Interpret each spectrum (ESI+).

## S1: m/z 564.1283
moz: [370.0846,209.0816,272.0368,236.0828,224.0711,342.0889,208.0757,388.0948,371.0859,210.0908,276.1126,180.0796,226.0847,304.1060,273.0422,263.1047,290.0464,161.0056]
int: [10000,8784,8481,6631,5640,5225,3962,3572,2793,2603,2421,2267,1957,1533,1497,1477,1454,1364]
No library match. Candidate ion formulas, none certain: C32H22NO9+ (97% of fragment height). Mass differences fit C6H8O6 to 388.0948. RT = 228 s

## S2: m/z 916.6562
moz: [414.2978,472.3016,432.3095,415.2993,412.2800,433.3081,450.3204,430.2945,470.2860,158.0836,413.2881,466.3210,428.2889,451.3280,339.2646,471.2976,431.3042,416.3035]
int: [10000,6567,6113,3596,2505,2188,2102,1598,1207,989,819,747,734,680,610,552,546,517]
Tentative composition C52H90N3O10+. Another ion of the same compound would help confirm this. Confidence 0.77. RT = 311 s

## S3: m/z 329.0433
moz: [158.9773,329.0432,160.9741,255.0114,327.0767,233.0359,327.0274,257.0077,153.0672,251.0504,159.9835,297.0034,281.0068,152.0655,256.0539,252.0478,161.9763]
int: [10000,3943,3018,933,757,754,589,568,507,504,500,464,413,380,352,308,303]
Tentatively OCC1COC(Cn2ccnc2)(c2ccc(Cl)cc2Cl)O1 (C14H14Cl2N2O3, [M+H]+). Confidence 0.65. RT = 219 s.
Structure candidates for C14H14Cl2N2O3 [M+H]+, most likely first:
OCC1COC(Cn2ccnc2)(c2ccc(Cl)cc2Cl)O1 0.65
none of these 0.35

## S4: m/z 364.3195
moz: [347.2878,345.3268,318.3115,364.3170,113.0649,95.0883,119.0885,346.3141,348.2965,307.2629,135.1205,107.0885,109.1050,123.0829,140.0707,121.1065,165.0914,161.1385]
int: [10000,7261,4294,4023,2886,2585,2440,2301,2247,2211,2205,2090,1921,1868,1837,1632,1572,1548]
Tentative composition C23H42NO2+. Some main peaks are unassigned, so the spectrum may be mixed. RT = 358 s

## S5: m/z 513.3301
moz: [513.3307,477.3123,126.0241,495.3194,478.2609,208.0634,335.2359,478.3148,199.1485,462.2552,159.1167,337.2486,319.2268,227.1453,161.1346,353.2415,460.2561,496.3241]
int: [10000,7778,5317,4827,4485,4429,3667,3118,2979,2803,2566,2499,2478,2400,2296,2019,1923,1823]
Tentative composition C30H45N2O5+. Confidence 0.52. RT = 236 s

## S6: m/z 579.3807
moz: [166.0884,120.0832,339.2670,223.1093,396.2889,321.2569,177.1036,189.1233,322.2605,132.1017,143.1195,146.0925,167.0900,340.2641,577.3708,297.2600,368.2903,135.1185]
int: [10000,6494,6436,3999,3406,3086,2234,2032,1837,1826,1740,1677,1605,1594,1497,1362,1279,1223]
Tentative composition C35H51N2O5+. A better scan would help confirm this. Confidence 0.72. RT = 330 s

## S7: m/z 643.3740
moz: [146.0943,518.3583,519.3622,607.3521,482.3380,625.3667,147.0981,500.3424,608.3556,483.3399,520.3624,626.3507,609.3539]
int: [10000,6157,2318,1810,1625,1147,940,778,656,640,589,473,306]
C32H55N2O11+; most likely C32H51NO11 as [M+NH4]+. No structure assigned. A better scan would help confirm this. Confidence 0.75. RT = 260 s.
Structure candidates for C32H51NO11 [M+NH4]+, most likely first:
Glycochenodeoxycholic acid 3-glucuronide, CC(CCC(=O)NCC(=O)O)C1CCC2C3C(O)CC4CC(OC5OC(C(=O)O)C(O)C(O)C5O)CCC4(C)C3CCC12C 0.28
none of these 0.72

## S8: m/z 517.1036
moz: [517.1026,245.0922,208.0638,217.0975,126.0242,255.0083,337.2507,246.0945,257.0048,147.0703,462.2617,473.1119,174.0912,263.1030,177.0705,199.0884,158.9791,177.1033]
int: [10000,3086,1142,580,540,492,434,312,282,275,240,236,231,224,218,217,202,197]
Tentatively O=C1NCCN(c2ccc(OCC3COC(Cn4ccnc4)(c4ccc(Cl)cc4Cl)O3)cc2)C1=O (C24H22Cl2N4O5, [M+H]+). Confidence 0.65. RT = 240 s.
Structure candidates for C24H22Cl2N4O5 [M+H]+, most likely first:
O=C1NCCN(c2ccc(OCC3COC(Cn4ccnc4)(c4ccc(Cl)cc4Cl)O3)cc2)C1=O 0.65
none of these 0.35

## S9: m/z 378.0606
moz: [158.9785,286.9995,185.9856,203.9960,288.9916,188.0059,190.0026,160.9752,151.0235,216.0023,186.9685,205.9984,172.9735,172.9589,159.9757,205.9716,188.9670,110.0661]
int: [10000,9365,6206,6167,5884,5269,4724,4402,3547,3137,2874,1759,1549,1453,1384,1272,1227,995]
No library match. Candidate ion formulas, none certain: C12H16N3O9S+ (94% of fragment height). Mass differences fit C3H9NO2 to 286.9995. RT = 228 s

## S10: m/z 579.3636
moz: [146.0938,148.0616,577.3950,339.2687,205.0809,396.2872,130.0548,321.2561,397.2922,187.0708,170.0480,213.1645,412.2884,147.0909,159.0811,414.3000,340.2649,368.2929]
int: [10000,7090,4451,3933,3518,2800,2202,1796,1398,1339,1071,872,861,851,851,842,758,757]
Tentative composition C31H51N2O8+. Confidence 0.65. RT = 289 s.
Structure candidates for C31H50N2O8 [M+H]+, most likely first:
CC(CCC(=O)NCC(=O)NC(CCC(=O)O)C(=O)O)C1CCC2C3CCC4CC(O)CCC4(C)C3CC(O)C12C (in silico) 0.12
none of these 0.88

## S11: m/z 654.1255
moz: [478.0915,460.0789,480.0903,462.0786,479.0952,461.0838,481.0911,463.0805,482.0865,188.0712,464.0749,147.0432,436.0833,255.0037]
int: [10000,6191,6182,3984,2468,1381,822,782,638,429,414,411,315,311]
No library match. Candidate ion formulas, none certain: C27H28NO18+ (98% of fragment height). Mass differences fit C6H8O6 to 478.0915. RT = 229 s

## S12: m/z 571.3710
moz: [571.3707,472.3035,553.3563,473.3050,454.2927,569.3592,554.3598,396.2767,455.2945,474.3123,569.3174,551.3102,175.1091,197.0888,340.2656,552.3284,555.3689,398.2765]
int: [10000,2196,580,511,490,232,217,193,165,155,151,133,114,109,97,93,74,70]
C31H52N2NaO6+; most likely C31H52N2O6 as [M+Na]+. No structure assigned. Confidence 0.89. RT = 316 s.
Structure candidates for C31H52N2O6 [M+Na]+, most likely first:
CC(C)C(NC(=O)CNC(=O)CCC(C)C1CCC2C3CCC4CC(O)CCC4(C)C3CC(O)C12C)C(=O)O (in silico) 0.13
CC(C)C(NC(=O)CNC(=O)CCC(C)C1CCC2C3C(O)CC4CC(O)CCC4(C)C3CCC12C)C(=O)O (in silico) 0.05
CC(C)C(NC(=O)CNC(=O)CCC(C)C1CCC2C3CC(O)C4CC(O)CCC4(C)C3CCC12C)C(=O)O (in silico) 0.03
none of these 0.79

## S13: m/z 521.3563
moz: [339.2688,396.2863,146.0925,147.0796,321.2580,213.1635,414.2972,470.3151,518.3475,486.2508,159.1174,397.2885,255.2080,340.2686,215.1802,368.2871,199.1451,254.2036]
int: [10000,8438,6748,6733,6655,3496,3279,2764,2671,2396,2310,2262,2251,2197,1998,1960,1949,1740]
Tentative composition C29H49N2O6+. Confidence 0.76. RT = 297 s

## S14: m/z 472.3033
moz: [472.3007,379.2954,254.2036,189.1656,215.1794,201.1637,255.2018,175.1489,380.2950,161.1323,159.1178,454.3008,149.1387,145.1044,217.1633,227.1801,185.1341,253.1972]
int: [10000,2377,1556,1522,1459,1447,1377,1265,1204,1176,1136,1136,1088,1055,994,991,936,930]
Likely Glycoursodeoxycholic acid, CC(CCC(=O)NCC(=O)O)C1CCC2C3C(O)CC4CC(O)CCC4(C)C3CCC12C (C26H43NO5, [M+Na]+). Another ion of the same compound would help confirm this. Confidence 0.77. RT = 342 s

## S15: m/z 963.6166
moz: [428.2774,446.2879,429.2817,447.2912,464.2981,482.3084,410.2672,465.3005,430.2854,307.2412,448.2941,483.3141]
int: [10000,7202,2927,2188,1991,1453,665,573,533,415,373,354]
Tentative composition C52H87N2O14+. Confidence 0.69. RT = 253 s

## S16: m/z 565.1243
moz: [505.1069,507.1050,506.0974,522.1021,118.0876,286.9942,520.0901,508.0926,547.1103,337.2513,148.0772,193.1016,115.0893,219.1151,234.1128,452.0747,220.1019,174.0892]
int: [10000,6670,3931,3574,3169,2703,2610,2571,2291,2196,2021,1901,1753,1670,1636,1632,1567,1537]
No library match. No confident formula. Mass differences fit C2H4O2 to 505.1069. Fragments with one fitting formula: 118.0876 C5H12NO2+. RT = 263 s

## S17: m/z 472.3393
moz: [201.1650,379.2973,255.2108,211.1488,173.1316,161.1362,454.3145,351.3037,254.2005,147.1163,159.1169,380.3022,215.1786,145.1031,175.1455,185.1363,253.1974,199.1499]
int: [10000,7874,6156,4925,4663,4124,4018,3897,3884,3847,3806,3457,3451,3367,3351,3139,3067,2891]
Tentative composition C29H46NO4+. Confidence 0.62. RT = 343 s

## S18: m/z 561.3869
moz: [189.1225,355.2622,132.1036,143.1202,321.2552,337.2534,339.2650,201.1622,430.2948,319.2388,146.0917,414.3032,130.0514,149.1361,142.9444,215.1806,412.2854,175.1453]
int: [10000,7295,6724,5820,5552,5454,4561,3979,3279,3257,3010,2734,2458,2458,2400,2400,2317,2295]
Tentative composition C32H53N2O6+. Confidence 0.80. RT = 311 s

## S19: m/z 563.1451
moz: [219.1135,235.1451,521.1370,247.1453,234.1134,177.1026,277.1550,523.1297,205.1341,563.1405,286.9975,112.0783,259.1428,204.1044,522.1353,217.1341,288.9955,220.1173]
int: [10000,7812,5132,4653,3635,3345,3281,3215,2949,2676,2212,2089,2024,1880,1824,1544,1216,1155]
Tentative composition C26H29Cl2N4O6+. Confidence 0.56. RT = 271 s.
Structure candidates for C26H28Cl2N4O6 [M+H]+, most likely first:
CC(=O)N1CCN(c2ccc(OCC3COC(CN4C(=O)CNC4=O)(c4ccc(Cl)cc4Cl)O3)cc2)CC1 0.31
CC(=O)N1CCN(c2ccc(OCC3COC(c4ccc(Cl)cc4Cl)(C(O)n4cnc(O)c4)O3)cc2)CC1 (in silico) 0.03
none of these 0.66

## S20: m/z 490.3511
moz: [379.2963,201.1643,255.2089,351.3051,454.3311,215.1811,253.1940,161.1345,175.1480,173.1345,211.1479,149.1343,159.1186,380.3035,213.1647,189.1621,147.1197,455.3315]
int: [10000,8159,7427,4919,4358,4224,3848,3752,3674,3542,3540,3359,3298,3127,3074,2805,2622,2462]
Tentative composition C29H48NO5+. Confidence 0.52. RT = 343 s

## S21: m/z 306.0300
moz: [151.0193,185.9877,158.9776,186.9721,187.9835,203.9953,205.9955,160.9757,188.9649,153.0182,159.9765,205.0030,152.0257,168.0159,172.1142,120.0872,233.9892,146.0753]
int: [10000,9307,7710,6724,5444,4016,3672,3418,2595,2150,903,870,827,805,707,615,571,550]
Tentative composition C12H14Cl2NO4+. Confidence 0.54. RT = 237 s

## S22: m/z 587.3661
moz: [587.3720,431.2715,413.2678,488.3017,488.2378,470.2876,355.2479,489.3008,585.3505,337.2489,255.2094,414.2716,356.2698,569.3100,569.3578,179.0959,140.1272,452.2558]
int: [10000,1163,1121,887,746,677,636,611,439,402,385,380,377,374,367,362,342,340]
C31H52N2NaO7+; most likely C31H52N2O7 as [M+Na]+. No structure assigned. Another ion of the same compound would help confirm this. Confidence 0.79. RT = 289 s

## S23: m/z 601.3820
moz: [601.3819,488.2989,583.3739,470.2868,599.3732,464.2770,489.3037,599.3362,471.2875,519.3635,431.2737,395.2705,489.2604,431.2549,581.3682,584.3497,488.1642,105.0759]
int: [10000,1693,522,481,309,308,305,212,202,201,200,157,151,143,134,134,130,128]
Tentative composition C32H54N2NaO7+. Confidence 0.80. RT = 299 s.
Structure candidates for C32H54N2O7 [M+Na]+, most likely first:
CC(CCC(=O)NCCCC(=O)NCCCC(=O)O)C1CCC2C3C(O)CC4CC(O)CCC4(C)C3CC(O)C12C 0.18
CC(=O)NCCCCC(NC(=O)CCC(C)C1CCC2C3C(O)CC4CC(O)CCC4(C)C3CC(O)C12C)C(=O)O (in silico) 0.06
CCC(C)C(NC(=O)CNC(=O)CCC(C)C1CCC2C3C(O)CC4CC(O)CCC4(C)C3CC(O)C12C)C(=O)O (in silico) 0.04
none of these 0.72

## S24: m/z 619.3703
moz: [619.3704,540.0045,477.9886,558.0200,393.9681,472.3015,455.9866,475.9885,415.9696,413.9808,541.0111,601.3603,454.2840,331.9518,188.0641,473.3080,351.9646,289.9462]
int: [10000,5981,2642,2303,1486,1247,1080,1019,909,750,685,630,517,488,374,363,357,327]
Tentative composition C33H54NaO9+. The selected precursor is its M+2 isotope peak. RT = 330 s

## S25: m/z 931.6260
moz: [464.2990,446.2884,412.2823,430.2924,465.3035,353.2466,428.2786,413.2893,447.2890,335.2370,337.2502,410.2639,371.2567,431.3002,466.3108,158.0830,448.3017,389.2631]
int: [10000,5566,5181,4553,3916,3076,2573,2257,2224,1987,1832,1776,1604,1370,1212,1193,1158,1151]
Tentative composition C52H87N2O12+. Confidence 0.80. RT = 265 s

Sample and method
Source given for the study: animalia
Mass spectrometer: maXis
Preparation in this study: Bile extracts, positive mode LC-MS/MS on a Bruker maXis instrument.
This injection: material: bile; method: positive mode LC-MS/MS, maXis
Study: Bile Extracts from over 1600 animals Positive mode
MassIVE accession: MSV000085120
